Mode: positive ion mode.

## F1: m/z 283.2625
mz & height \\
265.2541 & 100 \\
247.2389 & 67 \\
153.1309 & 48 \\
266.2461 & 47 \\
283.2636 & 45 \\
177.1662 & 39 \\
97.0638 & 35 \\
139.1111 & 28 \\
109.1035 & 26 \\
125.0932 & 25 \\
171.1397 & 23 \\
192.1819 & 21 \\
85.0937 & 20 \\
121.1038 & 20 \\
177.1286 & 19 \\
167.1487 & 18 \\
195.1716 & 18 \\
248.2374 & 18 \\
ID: The ion is C18H35O2+. Much of the strong signal is not assigned to this ion. Retention time: 381 s.

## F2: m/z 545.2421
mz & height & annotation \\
163.0742 & 100 & C10H11O2+ \\
149.0586 & 30 & C9H9O2+ \\
365.1568 & 21 &  \\
307.1084 & 20 &  \\
337.0994 & 19 &  \\
164.0815 & 16 &  \\
105.0337 & 16 & C7H5O+ \\
193.0870 & 15 & C11H13O3+ \\
221.1130 & 11 &  \\
150.0654 & 8 &  \\
366.1657 & 8 &  \\
222.1186 & 7 &  \\
261.1158 & 6 &  \\
133.0811 & 6 &  \\
177.1131 & 5 & C8H17O4+ \\
193.0580 & 4 &  \\
305.2225 & 4 &  \\
529.3696 & 4 &  \\
ID: Tentative composition C29H37O10+. This ion alone may not settle the call. (p = 0.73). Retention time: 382 s.

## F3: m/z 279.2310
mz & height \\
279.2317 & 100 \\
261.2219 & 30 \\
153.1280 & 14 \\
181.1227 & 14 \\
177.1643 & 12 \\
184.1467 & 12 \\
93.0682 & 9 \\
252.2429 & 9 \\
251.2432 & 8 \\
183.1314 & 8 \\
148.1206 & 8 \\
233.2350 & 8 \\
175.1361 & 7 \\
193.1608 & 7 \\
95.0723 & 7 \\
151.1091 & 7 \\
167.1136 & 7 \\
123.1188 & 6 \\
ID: Tentative composition C18H31O2+. Retention time: 384 s.

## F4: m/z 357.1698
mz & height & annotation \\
163.0758 & 100 & C10H11O2+ \\
177.0898 & 99 & C11H13O2+ \\
355.2812 & 26 &  \\
119.0483 & 24 & C8H7O+ \\
177.0609 & 23 &  \\
279.2274 & 14 &  \\
177.0340 & 12 &  \\
355.2266 & 12 &  \\
90.0632 & 11 &  \\
119.1606 & 10 &  \\
265.2620 & 10 &  \\
106.0355 & 9 &  \\
178.0817 & 9 &  \\
95.0462 & 9 &  \\
123.1212 & 9 &  \\
191.1043 & 8 &  \\
164.0695 & 8 &  \\
355.3241 & 8 &  \\
ID: Tentative composition C21H25O5+. (p = 0.71). Retention time: 385 s.
Chance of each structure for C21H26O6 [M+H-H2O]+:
Hexahydrocurcumin, COc1cc(CCC(=O)CC(O)CCc2ccc(O)c(OC)c2)ccc1O 25%
other 75%

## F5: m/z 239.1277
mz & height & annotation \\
163.0768 & 100 & C10H11O2+ (C3H8O2 lost) \\
105.0340 & 42 & C7H5O+ \\
164.0857 & 13 &  \\
164.0669 & 12 &  \\
221.1531 & 8 &  \\
163.0344 & 8 &  \\
117.0661 & 7 &  \\
224.9921 & 7 &  \\
205.1588 & 7 &  \\
233.0461 & 7 &  \\
239.1258 & 7 & precursor \\
202.1632 & 7 &  \\
142.1278 & 6 &  \\
177.1522 & 6 &  \\
222.1476 & 5 &  \\
163.1287 & 3 &  \\
105.0574 & 2 &  \\
ID: Ion C13H19O4+, likely [M+H]+ of C13H18O4; structure open. Class: Benzene and substituted derivatives. This scan alone may not settle the call. (p = 0.93). Retention time: 385 s.
Chance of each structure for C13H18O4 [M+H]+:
1-(2-hydroxypropoxy)propan-2-yl benzoate, CC(O)COCC(C)OC(=O)c1ccccc1 17%
1-(1-hydroxypropan-2-yloxy)propan-2-yl benzoate, CC(CO)OCC(C)OC(=O)c1ccccc1 8%
2-(2-hydroxypropoxy)propyl benzoate, CC(O)COC(C)COC(=O)c1ccccc1 8%
3-(3-hydroxypropoxy)propyl benzoate, O=C(OCCCOCCCO)c1ccccc1 5%
2-(1-hydroxypropan-2-yloxy)propyl benzoate, CC(CO)OC(C)COC(=O)c1ccccc1 4%
other 58%

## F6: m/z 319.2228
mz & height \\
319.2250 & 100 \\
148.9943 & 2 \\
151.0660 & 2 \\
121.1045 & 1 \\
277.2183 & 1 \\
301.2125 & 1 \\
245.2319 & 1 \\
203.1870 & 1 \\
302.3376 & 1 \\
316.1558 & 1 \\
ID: The ion is C18H32NaO3+. This ion alone may not settle the call. Retention time: 388 s.

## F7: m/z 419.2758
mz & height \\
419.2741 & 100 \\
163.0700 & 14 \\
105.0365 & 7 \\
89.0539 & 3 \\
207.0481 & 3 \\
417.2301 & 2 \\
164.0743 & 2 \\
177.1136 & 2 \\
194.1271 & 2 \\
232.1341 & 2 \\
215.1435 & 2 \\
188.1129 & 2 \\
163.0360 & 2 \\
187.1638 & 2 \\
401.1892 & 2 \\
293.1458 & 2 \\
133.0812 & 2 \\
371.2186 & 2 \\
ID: No confident formula. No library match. Retention time: 389 s.

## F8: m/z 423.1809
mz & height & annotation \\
423.1779 & 100 & precursor \\
301.1387 & 11 & C16H22NaO4+ \\
421.3612 & 2 &  \\
421.2228 & 2 &  \\
302.1485 & 2 &  \\
133.0849 & 1 &  \\
301.0587 & 1 &  \\
173.1370 & 1 &  \\
239.1536 & 1 &  \\
239.1445 & 1 & C17H19O+ \\
421.2903 & 1 &  \\
109.0593 & 1 &  \\
274.1886 & 1 &  \\
105.0284 & 1 &  \\
171.0454 & 1 & C11H7O2+ \\
180.9839 & 1 &  \\
151.0878 & 1 &  \\
209.1106 & 1 &  \\
ID: Ion C23H28NaO6+, likely [M+Na]+ of C23H28O6; structure open. This scan alone may not settle the call. (p = 0.79). Retention time: 390 s.
Chance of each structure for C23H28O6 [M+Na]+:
2-[2-(2-benzoyloxypropoxy)propoxy]propyl benzoate, CC(COC(=O)c1ccccc1)OCC(C)OCC(C)OC(=O)c1ccccc1 23%
[1-benzoyloxy-1-hydroxy-2-(1-hydroxypropyl)hexyl] benzoate, CCCCC(C(O)CC)C(O)(OC(=O)c1ccccc1)OC(=O)c1ccccc1 4%
(1-benzoyloxy-4-ethyl-3,5-dihydroxyheptyl) benzoate, CCC(O)C(CC)C(O)CC(OC(=O)c1ccccc1)OC(=O)c1ccccc1 4%
3-[3-(3-benzoyloxypropoxy)propoxy]propyl benzoate, O=C(OCCCOCCCOCCCOC(=O)c1ccccc1)c1ccccc1 4%
(1-benzoyloxy-3,5-dihydroxy-2,4-dimethylheptyl) benzoate, CCC(O)C(C)C(O)C(C)C(OC(=O)c1ccccc1)OC(=O)c1ccccc1 4%
other 61%

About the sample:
Sample origin: Homo sapiens
MS platform: maXis
Clinical group: deceased
Extract: 80% methanol
Material: skin swab
Treatment: decomposition of donor body outdoors
Method: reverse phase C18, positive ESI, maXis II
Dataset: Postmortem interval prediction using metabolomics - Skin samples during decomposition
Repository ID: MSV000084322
